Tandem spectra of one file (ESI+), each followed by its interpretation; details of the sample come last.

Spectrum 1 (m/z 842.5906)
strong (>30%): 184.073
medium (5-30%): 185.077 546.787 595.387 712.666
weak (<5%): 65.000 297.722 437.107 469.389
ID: Tentative composition C46H85NO10P+. RT 20.5 min.
Assigned peaks: 184.073 C5H15NO4P+; 469.389 C28H53O5+

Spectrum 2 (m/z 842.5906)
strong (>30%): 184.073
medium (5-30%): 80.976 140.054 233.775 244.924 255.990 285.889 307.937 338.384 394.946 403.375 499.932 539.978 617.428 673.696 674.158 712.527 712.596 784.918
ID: C46H85NO10P+; most likely C46H84NO10P as [M+H]+. No structure assigned. RT 20.5 min.
Assigned peaks: 184.073 C5H15NO4P+; 712.527 C40H75NO7P+ (loss of C6H10O3)

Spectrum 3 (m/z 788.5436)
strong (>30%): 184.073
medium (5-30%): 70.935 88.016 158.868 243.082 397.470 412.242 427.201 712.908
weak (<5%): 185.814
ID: C42H79NO10P+; most likely C42H78NO10P as [M+H]+. No structure assigned. Class: Glycerophospholipids. RT 20.5 min.
Assigned peaks: 184.073 C5H15NO4P+

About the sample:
Source: Saccharomyces cerevisiae
Acquired on: Q Exactive
Sample metadata: method: LC-MS PRM, Q Exactive HF, C18 reverse phase; material: yeast lipid extract spiked with target lipid standards
Dataset: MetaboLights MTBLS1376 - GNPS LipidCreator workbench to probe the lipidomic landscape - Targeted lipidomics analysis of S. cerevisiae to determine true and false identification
